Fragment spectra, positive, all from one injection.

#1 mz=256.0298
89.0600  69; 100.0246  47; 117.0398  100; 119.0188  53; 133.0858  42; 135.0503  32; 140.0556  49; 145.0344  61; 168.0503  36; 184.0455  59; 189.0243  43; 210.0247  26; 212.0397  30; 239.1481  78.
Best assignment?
Losses from the precursor: CO2 to 212.0397, CH2O2 to 210.0247. No formula scored well. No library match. Elutes at 45 s.

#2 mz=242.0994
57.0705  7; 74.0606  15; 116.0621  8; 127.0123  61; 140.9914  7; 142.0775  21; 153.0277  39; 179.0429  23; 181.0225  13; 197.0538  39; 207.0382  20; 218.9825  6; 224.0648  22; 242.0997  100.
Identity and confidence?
Composition C9H17NNaO5+; not identified further. Elutes at 45 s.

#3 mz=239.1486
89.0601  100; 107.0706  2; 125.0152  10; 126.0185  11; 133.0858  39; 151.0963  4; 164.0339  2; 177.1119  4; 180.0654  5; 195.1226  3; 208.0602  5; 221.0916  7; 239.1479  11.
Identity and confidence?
Likely pentaethylene glycol, OCCOCCOCCOCCOCCO or a close isomer (C10H22O6, [M+H]+). Class: Organooxygen compounds. Elutes at 48 s.
Structure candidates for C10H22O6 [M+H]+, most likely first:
pentaethylene glycol, OCCOCCOCCOCCOCCO: 0.41
something else: 0.59
Annotated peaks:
239.1479 C10H23O6+ precursor
89.0601 C4H9O2+

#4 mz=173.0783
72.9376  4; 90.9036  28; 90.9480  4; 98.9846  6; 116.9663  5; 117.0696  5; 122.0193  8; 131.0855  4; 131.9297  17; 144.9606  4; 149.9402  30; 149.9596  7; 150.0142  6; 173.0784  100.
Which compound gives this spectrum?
Reads as inorganic or metal-containing ion. This scan alone may not settle the call. Elutes at 48 s.

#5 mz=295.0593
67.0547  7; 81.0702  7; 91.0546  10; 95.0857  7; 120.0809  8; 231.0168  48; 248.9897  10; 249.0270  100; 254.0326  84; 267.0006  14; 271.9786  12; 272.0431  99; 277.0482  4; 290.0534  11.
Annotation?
Small ions: 120.0809 C8H10N+, 95.0857 C7H11+, 91.0546 C7H7+, 81.0702 C6H9+, 67.0547 C5H7+. No formula scored well. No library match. Elutes at 52 s.

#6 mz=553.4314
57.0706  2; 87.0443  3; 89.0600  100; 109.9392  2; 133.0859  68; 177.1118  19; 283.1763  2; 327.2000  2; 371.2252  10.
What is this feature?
Ion C29H61O9+, likely [M+H]+ of C29H60O9; structure open. Elutes at 52 s.
Structure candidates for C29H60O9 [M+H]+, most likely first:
CCCCCCCCCCCC(C)OCCOCCOCCOCCOCCOCCOCCOCCO: 0.14
CCCCCCCCCCCCCOCCOCCOCCOCCOCCOCCOCCOCCO: 0.11
something else: 0.75
Annotated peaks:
89.0600 C4H9O2+

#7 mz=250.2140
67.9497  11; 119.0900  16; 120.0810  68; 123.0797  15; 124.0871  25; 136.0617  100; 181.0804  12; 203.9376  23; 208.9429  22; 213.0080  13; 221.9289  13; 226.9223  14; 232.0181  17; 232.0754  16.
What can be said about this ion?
Composition C14H29NNaO+; not identified further. Another ion of the same compound would help confirm this. Elutes at 54 s.

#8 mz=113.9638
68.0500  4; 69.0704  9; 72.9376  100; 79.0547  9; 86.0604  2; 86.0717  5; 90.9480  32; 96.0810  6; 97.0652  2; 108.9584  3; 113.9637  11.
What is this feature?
Likely iron adduct ion: FeC2H4NO+. Elutes at 54 s.

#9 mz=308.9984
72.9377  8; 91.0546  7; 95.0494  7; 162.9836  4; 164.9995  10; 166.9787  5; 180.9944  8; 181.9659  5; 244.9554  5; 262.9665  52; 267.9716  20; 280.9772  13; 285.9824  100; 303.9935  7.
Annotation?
Reads as inorganic or metal-containing ion. Elutes at 54 s.

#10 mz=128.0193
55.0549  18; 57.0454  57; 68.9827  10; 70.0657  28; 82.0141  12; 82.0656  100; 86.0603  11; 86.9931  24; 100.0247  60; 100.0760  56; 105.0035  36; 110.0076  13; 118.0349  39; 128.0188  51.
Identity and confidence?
Likely magnesium adduct ion: MgC3H6NO3+. This scan alone may not settle the call. Elutes at 55 s.

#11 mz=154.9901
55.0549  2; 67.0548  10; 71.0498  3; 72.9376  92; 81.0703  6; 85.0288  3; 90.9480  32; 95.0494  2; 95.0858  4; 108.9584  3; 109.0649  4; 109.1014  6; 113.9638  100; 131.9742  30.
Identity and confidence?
Reads as inorganic or metal-containing ion. Elutes at 55 s.

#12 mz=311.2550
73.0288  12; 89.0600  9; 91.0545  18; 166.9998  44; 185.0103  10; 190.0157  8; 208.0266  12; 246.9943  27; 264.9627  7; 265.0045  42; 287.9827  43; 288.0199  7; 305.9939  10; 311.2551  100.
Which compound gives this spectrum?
Small ions: 91.0545 C7H7+, 89.0600 C4H9O2+, 73.0288 C3H5O2+. No formula scored well. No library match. Elutes at 56 s.

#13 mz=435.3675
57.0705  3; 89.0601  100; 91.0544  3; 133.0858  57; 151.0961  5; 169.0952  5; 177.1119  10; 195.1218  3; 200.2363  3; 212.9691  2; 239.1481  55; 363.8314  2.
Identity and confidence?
Tentatively CCCCCCCCCCCCCCOCCOCCOCCOCCOCCO or a related isomer (C24H50O6, [M+H]+). Class: Organooxygen compounds. Elutes at 56 s.
Structure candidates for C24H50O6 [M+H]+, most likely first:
CCCCCCCCCCCCCCOCCOCCOCCOCCOCCO: 0.33
CCCCCCCCCCCCC(C)OCCOCCOCCOCCOCCO (in silico): 0.03
something else: 0.64
Annotated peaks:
239.1481 C10H23O6+
151.0961 C6H15O4+

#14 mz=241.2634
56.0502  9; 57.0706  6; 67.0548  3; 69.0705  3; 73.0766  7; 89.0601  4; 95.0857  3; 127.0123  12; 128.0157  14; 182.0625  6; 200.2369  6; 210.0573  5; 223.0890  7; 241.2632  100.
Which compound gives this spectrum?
Small ions: 73.0766 C3H9N2+, 69.0705 C5H9+, 57.0706 C4H9+, 56.0502 C3H6N+. No formula scored well. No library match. Elutes at 56 s.

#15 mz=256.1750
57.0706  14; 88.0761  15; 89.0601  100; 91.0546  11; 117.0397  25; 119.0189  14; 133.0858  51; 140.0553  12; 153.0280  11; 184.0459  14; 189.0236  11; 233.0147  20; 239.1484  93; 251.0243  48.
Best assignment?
[M+NH4]+ of C10H22O6; best candidate, uncertain: pentaethylene glycol, OCCOCCOCCOCCOCCO. Elutes at 57 s.
Structure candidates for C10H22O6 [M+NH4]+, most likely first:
pentaethylene glycol, OCCOCCOCCOCCOCCO: 0.54
something else: 0.46
Annotated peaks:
239.1484 C10H23O6+ loss of NH3
91.0546 C7H7+
89.0601 C4H9O2+
57.0706 C4H9+

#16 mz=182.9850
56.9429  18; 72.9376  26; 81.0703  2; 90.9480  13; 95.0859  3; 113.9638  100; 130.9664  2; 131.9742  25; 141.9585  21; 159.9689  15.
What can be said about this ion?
Reads as inorganic or metal-containing ion. Elutes at 58 s.

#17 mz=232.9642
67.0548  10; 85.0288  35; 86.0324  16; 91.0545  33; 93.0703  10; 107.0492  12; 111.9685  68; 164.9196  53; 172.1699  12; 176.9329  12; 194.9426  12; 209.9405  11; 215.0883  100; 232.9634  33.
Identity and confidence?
No formula scored well. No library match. Elutes at 58 s.

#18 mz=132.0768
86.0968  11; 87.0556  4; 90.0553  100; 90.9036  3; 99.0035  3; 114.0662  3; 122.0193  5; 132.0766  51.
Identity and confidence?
Likely Creatine, CN(CC(=O)O)C(=N)N (C4H9N3O2, [M+H]+). Class: Carboxylic acids and derivatives. Elutes at 59 s.
Structure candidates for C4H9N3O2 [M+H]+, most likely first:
Creatine, CN(CC(=O)O)C(=N)N: 0.87
something else: 0.13
Annotated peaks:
132.0766 C4H10N3O2+ precursor
90.0553 C3H8NO2+ loss of CH2N2
87.0556 C3H7N2O+ loss of CH3NO

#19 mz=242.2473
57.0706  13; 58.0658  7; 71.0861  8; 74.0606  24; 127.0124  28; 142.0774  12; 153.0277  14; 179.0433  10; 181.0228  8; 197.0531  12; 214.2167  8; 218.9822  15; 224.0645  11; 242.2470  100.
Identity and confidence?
Ion C15H32NO+, likely [M+H]+ of C15H31NO; structure open. Elutes at 61 s.

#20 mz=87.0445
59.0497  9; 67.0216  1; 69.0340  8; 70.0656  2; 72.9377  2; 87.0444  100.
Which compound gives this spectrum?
Losses from the precursor: H2O to 69.0340, CO to 59.0497. Small ions: 69.0340 C4H5O+, 59.0497 C3H7O+. No formula scored well. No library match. Elutes at 62 s.

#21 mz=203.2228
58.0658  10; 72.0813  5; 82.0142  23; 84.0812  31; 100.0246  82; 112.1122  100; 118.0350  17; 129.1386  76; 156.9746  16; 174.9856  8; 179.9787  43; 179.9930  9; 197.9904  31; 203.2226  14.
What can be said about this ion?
Composition C10H27N4+; not identified further. Much of the strong signal is not assigned to this ion. Elutes at 63 s.

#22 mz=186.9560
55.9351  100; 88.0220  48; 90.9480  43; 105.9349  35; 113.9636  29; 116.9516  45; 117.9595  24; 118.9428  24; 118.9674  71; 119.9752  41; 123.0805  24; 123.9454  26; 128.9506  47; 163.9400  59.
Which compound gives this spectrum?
Reads as inorganic or metal-containing ion. Elutes at 63 s.

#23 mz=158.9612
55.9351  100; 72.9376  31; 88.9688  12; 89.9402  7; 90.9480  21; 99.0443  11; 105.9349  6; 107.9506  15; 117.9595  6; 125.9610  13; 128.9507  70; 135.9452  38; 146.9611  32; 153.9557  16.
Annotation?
Reads as inorganic or metal-containing ion. Elutes at 64 s.

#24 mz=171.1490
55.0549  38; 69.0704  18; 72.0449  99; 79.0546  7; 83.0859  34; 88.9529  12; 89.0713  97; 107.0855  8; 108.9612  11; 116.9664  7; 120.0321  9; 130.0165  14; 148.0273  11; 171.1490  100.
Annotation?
Ion C9H19N2O+, likely [M+H]+ of C9H18N2O; structure open. Elutes at 65 s.
Structure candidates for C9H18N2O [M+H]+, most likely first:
3-Cyclohexyl-1,1-dimethylurea, CN(C)C(=O)NC1CCCCC1: 0.46
something else: 0.54
Annotated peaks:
171.1490 C9H19N2O+ precursor
107.0855 C8H11+ loss of CH8N2O
89.0713 C3H9N2O+ loss of C6H10
83.0859 C6H11+ loss of C3H8N2O
79.0546 C6H7+ loss of C3H12N2O
72.0449 C3H6NO+ loss of C6H13N
69.0704 C5H9+
55.0549 C4H7+

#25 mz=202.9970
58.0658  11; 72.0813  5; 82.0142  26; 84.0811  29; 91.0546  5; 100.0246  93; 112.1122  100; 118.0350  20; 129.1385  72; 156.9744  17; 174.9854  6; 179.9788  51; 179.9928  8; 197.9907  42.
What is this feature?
No formula scored well. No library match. Elutes at 65 s.

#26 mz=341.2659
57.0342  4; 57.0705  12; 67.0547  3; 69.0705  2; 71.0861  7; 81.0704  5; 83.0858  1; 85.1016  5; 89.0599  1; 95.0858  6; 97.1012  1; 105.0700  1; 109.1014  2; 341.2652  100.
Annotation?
Ion formula probably C18H38NaO4+. Another ion of the same compound would help confirm this. Elutes at 67 s.
Annotated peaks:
341.2652 C18H38NaO4+ precursor
109.1014 C8H13+
105.0700 C8H9+
97.1012 C7H13+
95.0858 C7H11+
85.1016 C6H13+
83.0858 C6H11+
81.0704 C6H9+
71.0861 C5H11+
69.0705 C5H9+
67.0547 C5H7+
57.0705 C4H9+
57.0342 C3H5O+

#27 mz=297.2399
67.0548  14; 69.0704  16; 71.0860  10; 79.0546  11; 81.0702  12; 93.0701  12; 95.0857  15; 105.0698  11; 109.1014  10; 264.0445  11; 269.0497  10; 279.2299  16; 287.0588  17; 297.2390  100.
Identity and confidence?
Losses from the precursor: H2O to 279.2299. Small ions: 95.0857 C7H11+, 93.0701 C7H9+, 81.0702 C6H9+, 79.0546 C6H7+, 71.0860 C5H11+, 69.0704 C5H9+, 67.0548 C5H7+. No formula scored well. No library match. Elutes at 69 s.

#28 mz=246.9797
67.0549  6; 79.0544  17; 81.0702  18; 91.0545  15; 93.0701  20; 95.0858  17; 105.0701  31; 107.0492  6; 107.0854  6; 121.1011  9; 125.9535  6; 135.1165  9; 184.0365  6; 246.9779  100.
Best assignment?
No formula scored well. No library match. Elutes at 70 s.

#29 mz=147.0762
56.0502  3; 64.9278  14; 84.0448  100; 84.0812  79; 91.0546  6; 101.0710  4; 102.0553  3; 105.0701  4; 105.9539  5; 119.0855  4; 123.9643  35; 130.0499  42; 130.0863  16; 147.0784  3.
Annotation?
[M+H]+ of C5H10N2O3: Glutamine, NC(=O)CCC(N)C(=O)O. Elutes at 72 s.

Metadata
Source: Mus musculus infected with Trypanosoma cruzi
Acquired on: q-exactive plus
Health: chronic Chagas disease
Treatment: Trypanosoma cruzi infection
Material: left ventricle, inner wall
Title: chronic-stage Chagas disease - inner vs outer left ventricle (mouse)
